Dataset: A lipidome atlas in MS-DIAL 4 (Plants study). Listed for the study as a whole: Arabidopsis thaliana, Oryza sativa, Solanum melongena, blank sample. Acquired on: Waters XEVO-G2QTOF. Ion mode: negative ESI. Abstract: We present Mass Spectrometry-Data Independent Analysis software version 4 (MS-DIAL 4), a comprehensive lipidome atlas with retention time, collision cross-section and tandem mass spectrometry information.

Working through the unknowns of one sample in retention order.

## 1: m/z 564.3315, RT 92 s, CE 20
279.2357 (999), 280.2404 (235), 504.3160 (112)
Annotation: Ion formula probably C27H51NO9P-. This scan alone may not settle the call.

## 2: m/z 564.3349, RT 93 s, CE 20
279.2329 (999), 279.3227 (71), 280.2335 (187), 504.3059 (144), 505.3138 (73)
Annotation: Likely formula C26H50NO7P ([M+HCOO]-, ion C27H51NO9P-). Likely class: Glycerophospholipids.
Peak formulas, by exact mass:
  279.2329 C18H31O2-

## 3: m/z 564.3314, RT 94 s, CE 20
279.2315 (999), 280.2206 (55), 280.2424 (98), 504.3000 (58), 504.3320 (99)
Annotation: Likely formula C26H50NO7P ([M+HCOO]-, ion C27H51NO9P-). Likely class: Glycerophospholipids.
Peak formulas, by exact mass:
  279.2315 C18H31O2-

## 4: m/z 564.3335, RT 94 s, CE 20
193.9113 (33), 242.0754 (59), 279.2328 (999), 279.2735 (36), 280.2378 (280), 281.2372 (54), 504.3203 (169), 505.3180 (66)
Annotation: Likely formula C26H50NO7P ([M+HCOO]-, ion C27H51NO9P-). Likely class: Glycerophospholipids.
Peak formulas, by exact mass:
  279.2328 C18H31O2-

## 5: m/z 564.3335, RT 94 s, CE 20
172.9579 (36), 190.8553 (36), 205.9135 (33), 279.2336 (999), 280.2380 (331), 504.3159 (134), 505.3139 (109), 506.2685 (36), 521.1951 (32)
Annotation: Likely formula C26H50NO7P ([M+HCOO]-, ion C27H51NO9P-). Likely class: Glycerophospholipids.
Peak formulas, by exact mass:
  279.2336 C18H31O2-

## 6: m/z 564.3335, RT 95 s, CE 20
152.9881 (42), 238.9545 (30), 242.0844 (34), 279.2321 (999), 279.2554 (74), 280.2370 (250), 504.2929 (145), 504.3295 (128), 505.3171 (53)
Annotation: Probably LPC 18:2, C26H50NO7P, as [M+HCOO]-. This scan alone may not settle the call.
Peak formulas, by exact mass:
  279.2321 C18H31O2-

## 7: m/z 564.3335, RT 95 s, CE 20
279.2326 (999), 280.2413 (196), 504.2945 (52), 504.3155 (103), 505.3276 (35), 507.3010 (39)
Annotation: Likely formula C26H50NO7P ([M+HCOO]-, ion C27H51NO9P-). Likely class: Glycerophospholipids.
Peak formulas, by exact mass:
  279.2326 C18H31O2-

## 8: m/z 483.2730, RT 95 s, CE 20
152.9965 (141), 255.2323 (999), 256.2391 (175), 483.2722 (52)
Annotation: A weak lead: LPG 16:0, C22H45O9P, [M-H]-.
Peak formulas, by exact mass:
  483.2722 C22H44O9P- (precursor)
  255.2323 C16H31O2-
  152.9965 C3H6O5P-

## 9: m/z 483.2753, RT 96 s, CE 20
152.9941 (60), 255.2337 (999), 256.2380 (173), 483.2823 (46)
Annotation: A weak lead: LPG 16:0, C22H45O9P, [M-H]-.
Peak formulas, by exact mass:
  255.2337 C16H31O2-

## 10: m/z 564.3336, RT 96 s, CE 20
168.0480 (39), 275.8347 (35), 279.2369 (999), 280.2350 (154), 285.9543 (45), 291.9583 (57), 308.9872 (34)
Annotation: Ion formula probably C27H51NO9P-. Some main peaks are unassigned, so the spectrum may be mixed.

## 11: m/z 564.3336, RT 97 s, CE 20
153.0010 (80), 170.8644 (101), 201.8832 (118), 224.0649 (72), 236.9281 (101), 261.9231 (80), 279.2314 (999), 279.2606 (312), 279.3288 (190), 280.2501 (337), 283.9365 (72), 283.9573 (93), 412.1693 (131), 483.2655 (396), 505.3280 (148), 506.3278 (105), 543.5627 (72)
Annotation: Ion formula probably C27H51NO9P-. This scan alone may not settle the call. Some main peaks are unassigned, so the spectrum may be mixed.

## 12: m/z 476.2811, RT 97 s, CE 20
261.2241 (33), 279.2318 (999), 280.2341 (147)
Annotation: Likely formula C23H44NO7P ([M-H]-, ion C23H43NO7P-). Likely class: Glycerophospholipids.
Peak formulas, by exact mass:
  279.2318 C18H31O2-

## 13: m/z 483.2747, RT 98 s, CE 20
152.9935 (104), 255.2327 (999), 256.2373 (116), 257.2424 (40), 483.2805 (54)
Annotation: A weak lead: LPG 16:0, C22H45O9P, [M-H]-.
Peak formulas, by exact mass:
  255.2327 C16H31O2-

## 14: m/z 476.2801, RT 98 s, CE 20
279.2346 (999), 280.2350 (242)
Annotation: Likely formula C23H44NO7P ([M-H]-, ion C23H43NO7P-). Likely class: Glycerophospholipids.
Peak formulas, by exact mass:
  279.2346 C18H31O2-

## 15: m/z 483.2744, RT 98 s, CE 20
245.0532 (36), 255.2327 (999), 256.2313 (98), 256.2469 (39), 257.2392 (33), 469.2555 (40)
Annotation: A weak lead: LPG 16:0, C22H45O9P, [M-H]-.
Peak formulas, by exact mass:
  255.2327 C16H31O2-

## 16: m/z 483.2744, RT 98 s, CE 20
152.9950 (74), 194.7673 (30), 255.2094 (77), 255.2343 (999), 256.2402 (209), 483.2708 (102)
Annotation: A weak lead: LPG 16:0, C22H45O9P, [M-H]-.
Peak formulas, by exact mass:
  483.2708 C22H44O9P- (precursor)
  255.2343 C16H31O2-
  152.9950 C3H6O5P-

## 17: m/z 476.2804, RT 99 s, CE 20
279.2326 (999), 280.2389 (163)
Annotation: Likely formula C23H44NO7P ([M-H]-, ion C23H43NO7P-).
Peak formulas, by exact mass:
  279.2326 C18H31O2-

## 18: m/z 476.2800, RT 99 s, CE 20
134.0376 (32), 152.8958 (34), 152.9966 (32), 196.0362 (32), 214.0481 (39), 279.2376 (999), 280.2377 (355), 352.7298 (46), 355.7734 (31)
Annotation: The ion is C23H43NO7P-. This scan alone may not settle the call.

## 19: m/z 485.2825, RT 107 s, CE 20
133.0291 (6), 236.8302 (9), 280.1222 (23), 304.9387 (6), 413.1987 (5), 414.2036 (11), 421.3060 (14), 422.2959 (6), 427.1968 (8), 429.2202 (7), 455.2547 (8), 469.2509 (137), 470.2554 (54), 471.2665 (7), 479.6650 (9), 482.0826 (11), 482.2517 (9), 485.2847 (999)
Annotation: Ion formula probably C29H42O4P-. The call may need more than this one scan.
Peak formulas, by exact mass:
  485.2847 C29H42O4P- (precursor)
  471.2665 C28H40O4P- (CH2 lost)
  469.2509 C28H38O4P- (CH4 lost)
  429.2202 C25H34O4P- (C4H8 lost)
  280.1222 C15H21O3P-•
Possible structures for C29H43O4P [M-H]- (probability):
  CC(C)(C)c1cc2c(c(C(C)(C)C)c1)OP(=O)(O)Oc1c(cc(C(C)(C)C)cc1C(C)(C)C)C2 0.33
  none of these 0.67
